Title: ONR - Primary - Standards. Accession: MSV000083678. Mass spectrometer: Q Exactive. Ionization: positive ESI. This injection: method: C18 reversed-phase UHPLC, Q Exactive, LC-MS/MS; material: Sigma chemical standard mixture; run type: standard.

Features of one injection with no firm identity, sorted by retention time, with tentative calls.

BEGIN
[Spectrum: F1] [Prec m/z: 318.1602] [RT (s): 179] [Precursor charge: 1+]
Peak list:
187.087, 10000 C11H11N2O+; 318.160, 6880 precursor; 132.081, 2793 C9H10N+; 160.076, 2106 C10H10NO+; 158.084, 1224 C10H10N2+•
144.081, 577 C10H10N+; 201.102, 389; 300.150, 332; 188.090, 300; 156.082, 280
END
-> Best ion formula, uncertain: C20H20N3O+. (p = 0.86)

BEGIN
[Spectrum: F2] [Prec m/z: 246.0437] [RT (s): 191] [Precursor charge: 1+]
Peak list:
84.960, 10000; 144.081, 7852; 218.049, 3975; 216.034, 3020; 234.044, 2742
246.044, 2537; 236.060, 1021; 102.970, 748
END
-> Neutral losses: CO to 218.049, CH2O to 216.034. No confident formula. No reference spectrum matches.

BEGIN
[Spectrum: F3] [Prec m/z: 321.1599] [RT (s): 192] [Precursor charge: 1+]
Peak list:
303.149, 10000 C20H19N2O+ (H2O lost); 285.139, 7808 C20H17N2+ (2 H2O lost); 321.160, 6660 precursor; 160.076, 5845 C10H10NO+; 258.115, 3108 C18H14N2+•
270.116, 2188 C19H14N2+•; 304.154, 1356; 132.081, 1284 C9H10N+; 273.139, 1137 C19H17N2+ (CH4O2 lost); 257.106, 1031
256.099, 557; 132.044, 556 C8H6NO+; 259.121, 532; 286.142, 529
END
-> [M+H]+ of C20H20N2O2; best candidate, uncertain: OCCc1c(-c2[nH]c3ccccc3c2CCO)[nH]c2ccccc12. Class: Indoles and derivatives. (p = 0.52).
Ranked candidates for C20H20N2O2 [M+H]+: OCCc1c(-c2[nH]c3ccccc3c2CCO)[nH]c2ccccc12, p=52%; CC(O)(c1[nH]c2ccccc2c1CCO)c1c[nH]c2ccccc12 (in silico), p=3%; none of these, p=45%
